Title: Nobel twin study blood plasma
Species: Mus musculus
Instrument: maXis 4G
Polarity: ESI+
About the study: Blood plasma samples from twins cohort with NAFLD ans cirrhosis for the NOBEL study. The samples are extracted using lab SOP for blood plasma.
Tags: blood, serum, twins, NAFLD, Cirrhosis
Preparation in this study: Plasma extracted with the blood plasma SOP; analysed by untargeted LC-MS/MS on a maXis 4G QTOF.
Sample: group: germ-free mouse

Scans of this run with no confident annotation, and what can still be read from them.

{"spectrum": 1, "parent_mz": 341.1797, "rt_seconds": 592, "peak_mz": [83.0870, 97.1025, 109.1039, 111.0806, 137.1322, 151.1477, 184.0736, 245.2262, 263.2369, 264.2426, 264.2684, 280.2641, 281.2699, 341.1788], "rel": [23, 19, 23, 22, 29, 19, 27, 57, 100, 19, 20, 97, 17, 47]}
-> Small ions: 97.1025 C7H13+.

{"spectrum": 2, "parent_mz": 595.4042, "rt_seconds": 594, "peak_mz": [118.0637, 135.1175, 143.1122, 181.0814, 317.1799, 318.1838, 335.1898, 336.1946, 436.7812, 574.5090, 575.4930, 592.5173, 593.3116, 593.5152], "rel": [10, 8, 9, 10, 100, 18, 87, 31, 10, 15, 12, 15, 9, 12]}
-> Small ions: 135.1175 C10H15+.

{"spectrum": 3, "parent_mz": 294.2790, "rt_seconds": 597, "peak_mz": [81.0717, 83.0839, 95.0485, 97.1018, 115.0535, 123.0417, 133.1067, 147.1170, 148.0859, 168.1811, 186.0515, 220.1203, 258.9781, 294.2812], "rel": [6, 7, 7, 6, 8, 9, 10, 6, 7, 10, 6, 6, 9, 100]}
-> Best ion formula, uncertain: C19H36NO+. This ion alone may not settle the call.

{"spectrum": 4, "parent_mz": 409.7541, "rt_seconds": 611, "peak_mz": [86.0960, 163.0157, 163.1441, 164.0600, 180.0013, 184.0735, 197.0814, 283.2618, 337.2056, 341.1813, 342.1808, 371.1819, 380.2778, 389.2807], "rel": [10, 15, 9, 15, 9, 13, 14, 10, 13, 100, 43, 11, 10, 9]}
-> Unassigned.

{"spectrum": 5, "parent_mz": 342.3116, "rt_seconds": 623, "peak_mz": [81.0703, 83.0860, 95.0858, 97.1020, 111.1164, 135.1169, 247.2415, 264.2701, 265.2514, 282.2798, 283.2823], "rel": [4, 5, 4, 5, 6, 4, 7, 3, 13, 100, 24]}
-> Candidate ion formulas, none certain: C19H40N3O2+ (53% of fragment height).

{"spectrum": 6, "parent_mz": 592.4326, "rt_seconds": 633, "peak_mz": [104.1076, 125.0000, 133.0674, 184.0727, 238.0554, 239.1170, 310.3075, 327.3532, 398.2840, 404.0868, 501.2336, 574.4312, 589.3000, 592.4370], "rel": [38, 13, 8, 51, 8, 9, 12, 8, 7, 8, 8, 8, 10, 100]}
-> Best ion formula, uncertain: C31H63NO7P+.

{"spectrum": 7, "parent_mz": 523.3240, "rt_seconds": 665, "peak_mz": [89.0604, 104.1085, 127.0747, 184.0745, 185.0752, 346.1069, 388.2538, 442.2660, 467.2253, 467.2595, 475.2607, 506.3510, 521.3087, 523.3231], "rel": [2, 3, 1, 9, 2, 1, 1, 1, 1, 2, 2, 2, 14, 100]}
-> Small ions: 89.0604 C4H9O2+.

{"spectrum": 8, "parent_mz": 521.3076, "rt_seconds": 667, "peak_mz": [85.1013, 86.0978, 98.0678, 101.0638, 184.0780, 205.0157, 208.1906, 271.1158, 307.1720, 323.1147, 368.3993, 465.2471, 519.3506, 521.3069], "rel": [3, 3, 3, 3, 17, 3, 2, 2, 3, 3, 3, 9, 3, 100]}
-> Losses from the precursor: C4H8 to 465.2471. Small ions: 85.1013 C6H13+.
